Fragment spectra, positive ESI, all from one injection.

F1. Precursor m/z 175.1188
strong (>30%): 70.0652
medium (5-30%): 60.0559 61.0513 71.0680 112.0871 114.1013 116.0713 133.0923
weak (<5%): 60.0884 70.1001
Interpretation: Tentatively Arginine, NC(N)=NCCCC(N)C(=O)O (C6H14N4O2, [M+H]+). Class: Carboxylic acids and derivatives. RT 66 s.
Structure candidates for C6H14N4O2 [M+H]+, most likely first: Arginine, NC(N)=NCCCC(N)C(=O)O, p=0.52; none of these, p=0.48
Peak assignments: 116.0713 C5H10NO2+ loss of CH5N3; 112.0871 C5H10N3+ loss of CH5NO2; 70.0652 C4H8N+

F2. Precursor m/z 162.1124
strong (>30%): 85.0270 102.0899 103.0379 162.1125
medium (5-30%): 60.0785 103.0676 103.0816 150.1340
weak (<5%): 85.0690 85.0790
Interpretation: Composition C7H16NO3+; not identified further. A better scan would help confirm this. RT 69 s.

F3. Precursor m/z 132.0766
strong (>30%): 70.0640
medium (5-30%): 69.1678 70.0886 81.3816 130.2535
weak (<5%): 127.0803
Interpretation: Likely formula C4H9N3O2 ([M+H]+, ion C4H10N3O2+). RT 72 s.

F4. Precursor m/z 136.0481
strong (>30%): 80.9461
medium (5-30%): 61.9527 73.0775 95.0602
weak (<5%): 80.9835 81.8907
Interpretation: Best ion formula, uncertain: C4H7N3NaO+. Another ion of the same compound would help confirm this. Much of the strong signal is not assigned to this ion. RT 72 s.

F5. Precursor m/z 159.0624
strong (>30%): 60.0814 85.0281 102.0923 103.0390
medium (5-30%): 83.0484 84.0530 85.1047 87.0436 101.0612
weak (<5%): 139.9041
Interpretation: Formula: undetermined. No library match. RT 75 s.

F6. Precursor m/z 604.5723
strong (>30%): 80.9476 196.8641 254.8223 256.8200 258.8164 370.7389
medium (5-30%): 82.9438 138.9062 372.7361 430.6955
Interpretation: Likely inorganic or metal-containing ion. RT 78 s.

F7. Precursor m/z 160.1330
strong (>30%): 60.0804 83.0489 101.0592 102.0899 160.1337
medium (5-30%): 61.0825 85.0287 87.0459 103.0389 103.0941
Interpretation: Tentatively (2-hydroxy-4-oxopentyl)-trimethylazanium, CC(=O)CC(O)C[N+](C)(C)C (C8H18NO2, [M]+). A better scan would help confirm this. RT 80 s.
Structure candidates for C8H18NO2 [M]+, most likely first: (2-hydroxy-4-oxopentyl)-trimethylazanium, CC(=O)CC(O)C[N+](C)(C)C, p=0.56; none of these, p=0.44
Peak assignments: 160.1337 C8H18NO2+ (precursor); 101.0592 C5H9O2+ loss of C3H9N; 85.0287 C4H5O2+ loss of C4H13N; 83.0489 C5H7O+ loss of C3H11NO; 60.0804 C3H10N+

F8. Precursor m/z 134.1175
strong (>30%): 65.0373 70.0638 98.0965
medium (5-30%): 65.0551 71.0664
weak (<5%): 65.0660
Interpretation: Likely formula C6H15NO2 ([M+H]+, ion C6H16NO2+). RT 80 s.

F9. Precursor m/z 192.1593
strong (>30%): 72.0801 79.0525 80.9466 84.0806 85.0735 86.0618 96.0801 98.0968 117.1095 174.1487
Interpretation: Tentatively Triisopropanolamine, CC(O)CN(CC(C)O)CC(C)O (C9H21NO3, [M+H]+). RT 83 s.
Structure candidates for C9H21NO3 [M+H]+, most likely first: Triisopropanolamine, CC(O)CN(CC(C)O)CC(C)O, p=0.54; 1-[2-hydroxypropyl(3-hydroxypropyl)amino]propan-2-ol, CC(O)CN(CCCO)CC(C)O, p=0.04; none of these, p=0.42
Peak assignments: 174.1487 C9H20NO2+ loss of H2O; 98.0968 C6H12N+ loss of C3H10O3; 96.0801 C6H10N+ loss of C3H12O3; 84.0806 C5H10N+; 72.0801 C4H10N+

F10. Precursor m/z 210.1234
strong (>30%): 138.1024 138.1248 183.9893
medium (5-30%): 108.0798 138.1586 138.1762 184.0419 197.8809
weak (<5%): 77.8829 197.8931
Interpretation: Best ion formula, uncertain: C10H16N3O2+. A better scan would help confirm this. RT 88 s.

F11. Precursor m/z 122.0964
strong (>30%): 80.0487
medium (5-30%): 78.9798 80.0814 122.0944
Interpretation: Likely formula C8H11N ([M+H]+, ion C8H12N+). RT 88 s.
Structure candidates, most likely first: 1-propylpyridin-1-ium, CCC[n+]1ccccc1 as [M]+, p=0.18; 3-propan-2-ylpyridine, CC(C)c1cccnc1 as [M+H]+, p=0.03; none of these, p=0.79
Peak assignments: 80.0487 C5H6N+ loss of C3H6

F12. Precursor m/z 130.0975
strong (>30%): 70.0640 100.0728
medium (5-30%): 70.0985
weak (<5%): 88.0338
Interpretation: Likely formula C5H11N3O ([M+H]+, ion C5H12N3O+). RT 89 s.

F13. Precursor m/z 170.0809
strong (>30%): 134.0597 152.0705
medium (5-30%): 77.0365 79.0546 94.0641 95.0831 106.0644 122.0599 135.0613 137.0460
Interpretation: [M+H]+ of C8H11NO3, probably pyridoxine, Cc1ncc(CO)c(CO)c1O. Class: Pyridines and derivatives. RT 91 s.
Structure candidates for C8H11NO3 [M+H]+, most likely first: pyridoxine, Cc1ncc(CO)c(CO)c1O, p=0.89; none of these, p=0.11
Peak assignments: 152.0705 C8H10NO2+ loss of H2O; 134.0597 C8H8NO+ loss of 2 H2O; 122.0599 C7H8NO+ loss of CH4O2; 106.0644 C7H8N+ loss of CH2O2 + H2O; 79.0546 C6H7+ loss of C2H5NO3

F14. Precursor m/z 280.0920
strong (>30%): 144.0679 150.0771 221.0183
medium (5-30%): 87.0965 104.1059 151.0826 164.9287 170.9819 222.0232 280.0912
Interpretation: [M+Na]+ of C8H20NO6P, probably Glycero-3-phosphocholine, C[N+](C)(C)CCOP(=O)([O-])OCC(O)CO. Class: Glycerophospholipids. RT 91 s.
Structure candidates for C8H20NO6P [M+Na]+, most likely first: Glycero-3-phosphocholine, C[N+](C)(C)CCOP(=O)([O-])OCC(O)CO, p=0.87; beta-glycerylphosphocholine, C[N+](C)(C)CCOP(=O)([O-])OC(CO)CO, p=0.11; none of these, p=0.02
Peak assignments: 280.0912 C8H20NNaO6P+ (precursor); 221.0183 C5H11NaO6P+ (piece *CCOP(=O)([O-])OCC(O)CO)

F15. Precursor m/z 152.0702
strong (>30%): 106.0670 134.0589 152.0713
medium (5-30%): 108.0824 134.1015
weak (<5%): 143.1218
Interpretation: Composition C8H10NO2+; not identified further. RT 92 s.

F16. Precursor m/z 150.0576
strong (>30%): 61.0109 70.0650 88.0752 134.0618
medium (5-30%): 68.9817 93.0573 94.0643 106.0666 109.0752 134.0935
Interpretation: Best ion formula, uncertain: C5H12NO2S+. RT 92 s.

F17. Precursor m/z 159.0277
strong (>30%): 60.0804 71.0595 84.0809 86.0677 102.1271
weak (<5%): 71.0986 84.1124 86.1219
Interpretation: Formula: undetermined. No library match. RT 94 s.

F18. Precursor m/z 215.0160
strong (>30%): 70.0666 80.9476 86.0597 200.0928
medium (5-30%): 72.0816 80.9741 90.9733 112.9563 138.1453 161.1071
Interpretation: Formula: undetermined. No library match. RT 94 s.

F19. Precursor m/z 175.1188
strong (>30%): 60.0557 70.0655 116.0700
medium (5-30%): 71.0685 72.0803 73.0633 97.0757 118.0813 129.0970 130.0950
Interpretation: [M+H]+ of C6H14N4O2, probably Arginine, NC(N)=NCCCC(N)C(=O)O. Class: Carboxylic acids and derivatives. RT 96 s.
Structure candidates for C6H14N4O2 [M+H]+, most likely first: Arginine, NC(N)=NCCCC(N)C(=O)O, p=0.70; none of these, p=0.30
Peak assignments: 116.0700 C5H10NO2+ (piece *CCCC(N)C(=O)O); 97.0757 C5H9N2+ loss of CH6N2O2; 72.0803 C4H10N+; 70.0655 C4H8N+

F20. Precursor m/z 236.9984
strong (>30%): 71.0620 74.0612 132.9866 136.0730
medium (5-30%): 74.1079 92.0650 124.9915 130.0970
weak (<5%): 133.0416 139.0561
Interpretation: Likely inorganic or metal-containing ion. A better scan would help confirm this. RT 97 s.

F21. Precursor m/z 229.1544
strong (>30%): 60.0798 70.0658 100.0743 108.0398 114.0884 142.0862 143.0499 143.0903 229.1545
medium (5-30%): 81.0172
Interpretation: Best ion formula, uncertain: C11H21N2O3+. RT 97 s.

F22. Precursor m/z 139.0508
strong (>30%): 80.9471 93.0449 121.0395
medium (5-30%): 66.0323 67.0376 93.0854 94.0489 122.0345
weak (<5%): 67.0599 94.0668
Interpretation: Likely formula C6H6N2O2 ([M+H]+, ion C6H7N2O2+). A better scan would help confirm this. RT 99 s.
Structure candidates for C6H6N2O2 [M+H]+, most likely first: Urocanic acid, O=C(O)C=Cc1cnc[nH]1, p=0.39; 2-(1H-pyrimidin-6-ylidene)acetic acid, O=C(O)C=C1C=CN=CN1, p=0.09; N=C1N=CC=CC1C(=O)O (in silico), p=0.04; none of these, p=0.48
Peak assignments: 121.0395 C6H5N2O+ loss of H2O; 93.0449 C5H5N2+ loss of CH2O2

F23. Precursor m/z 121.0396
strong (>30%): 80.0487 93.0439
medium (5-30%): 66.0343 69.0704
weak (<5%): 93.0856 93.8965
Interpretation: Likely formula C6H4N2O ([M+H]+, ion C6H5N2O+). Much of the strong signal is not assigned to this ion. RT 99 s.

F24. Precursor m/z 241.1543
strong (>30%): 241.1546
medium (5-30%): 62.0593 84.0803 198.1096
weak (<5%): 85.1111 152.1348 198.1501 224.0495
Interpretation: Best ion formula, uncertain: C12H21N2O3+. RT 100 s.
Structure candidates for C12H20N2O3 [M+H]+, most likely first: CN1CCCC1C(=O)OC(=O)C1CCCN1C, p=0.06; COC(=O)C1CCCN1C(=O)C1CCCN1C, p=0.04; CC1CCN(C(=O)C2(C)CCCN2)C1C(=O)O, p=0.03; none of these, p=0.87
Peak assignments: 241.1546 C12H21N2O3+ (precursor); 84.0803 C5H10N+; 62.0593 C2H8NO+

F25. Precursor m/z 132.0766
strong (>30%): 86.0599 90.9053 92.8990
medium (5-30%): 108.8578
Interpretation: Likely formula C4H9N3O2 ([M+H]+, ion C4H10N3O2+). Much of the strong signal is not assigned to this ion. RT 105 s.

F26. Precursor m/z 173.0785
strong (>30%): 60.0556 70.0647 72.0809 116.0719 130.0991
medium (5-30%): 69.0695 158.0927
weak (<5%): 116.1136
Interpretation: Formula: undetermined. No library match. RT 105 s.

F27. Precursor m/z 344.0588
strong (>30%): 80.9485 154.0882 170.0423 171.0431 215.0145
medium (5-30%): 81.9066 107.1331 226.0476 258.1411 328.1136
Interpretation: Best ion formula, uncertain: C11H15NNaO10+. A better scan would help confirm this. RT 107 s.

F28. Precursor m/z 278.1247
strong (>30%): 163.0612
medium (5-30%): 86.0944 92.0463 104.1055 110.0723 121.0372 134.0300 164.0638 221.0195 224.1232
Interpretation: Tentatively Queuine, Nc1nc2[nH]cc(CNC3C=CC(O)C3O)c2c(=O)[nH]1 (C12H15N5O3, [M+H]+). A better scan would help confirm this. RT 108 s.
Structure candidates for C12H15N5O3 [M+H]+, most likely first: Queuine, Nc1nc2[nH]cc(CNC3C=CC(O)C3O)c2c(=O)[nH]1, p=0.58; none of these, p=0.42
Peak assignments: 163.0612 C7H7N4O+

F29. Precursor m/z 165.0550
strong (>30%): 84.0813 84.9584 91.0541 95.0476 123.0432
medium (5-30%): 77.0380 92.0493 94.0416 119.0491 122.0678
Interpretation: Neutral losses: CH2O2 to 119.0491, C2H2O3 to 91.0541. Formula: undetermined. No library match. RT 110 s.

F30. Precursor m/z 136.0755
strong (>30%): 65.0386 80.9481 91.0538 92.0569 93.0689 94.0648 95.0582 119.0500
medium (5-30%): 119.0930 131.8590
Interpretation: Neutral losses: NH3 to 119.0500, C2H2O to 94.0648, HNCO to 93.0689, CH3NO to 91.0538. Formula: undetermined. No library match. RT 111 s.

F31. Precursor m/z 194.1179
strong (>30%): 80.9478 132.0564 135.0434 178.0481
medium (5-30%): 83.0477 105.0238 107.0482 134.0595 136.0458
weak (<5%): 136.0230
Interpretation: Likely formula C11H15NO2 ([M+H]+, ion C11H16NO2+). RT 113 s.
Peak assignments: 135.0434 C8H7O2+ loss of C3H9N; 134.0595 C8H8NO+ loss of C3H8O; 132.0564 C9H8O+•; 107.0482 C7H7O+ loss of C4H9NO

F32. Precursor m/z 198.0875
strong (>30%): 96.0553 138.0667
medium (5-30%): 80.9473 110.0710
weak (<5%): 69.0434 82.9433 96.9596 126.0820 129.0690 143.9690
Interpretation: Likely formula C8H11N3O3 ([M+H]+, ion C8H12N3O3+). A better scan would help confirm this. RT 116 s.
Peak assignments: 138.0667 C6H8N3O+ loss of C2H4O2; 110.0710 C5H8N3+ loss of C3H4O3; 96.0553 C4H6N3+

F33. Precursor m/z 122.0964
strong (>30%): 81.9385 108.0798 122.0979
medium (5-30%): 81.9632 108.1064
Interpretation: Likely formula C8H11N ([M+H]+, ion C8H12N+). RT 118 s.

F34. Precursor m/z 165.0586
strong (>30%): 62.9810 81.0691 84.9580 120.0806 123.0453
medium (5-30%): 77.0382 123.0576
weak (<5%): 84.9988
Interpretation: Formula: undetermined. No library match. RT 118 s.

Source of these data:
Organism or sample type: Homo sapiens
Acquired on: 6540 Q-TOF LC/MS
Sample metadata: treatment: IL-12/IL-18 cytokines; material: MAIT cells (CD161+ TCR Va7.2+), intracellular extract; time: 16 h
Dataset: Metabolomics Workbench ST001653 - GNPS Mucosal-Associated-Invariant-T (MAIT) cells stimulated with IL-12/IL-12, anti-CD3/CD28 or both for 16 hours
Keywords: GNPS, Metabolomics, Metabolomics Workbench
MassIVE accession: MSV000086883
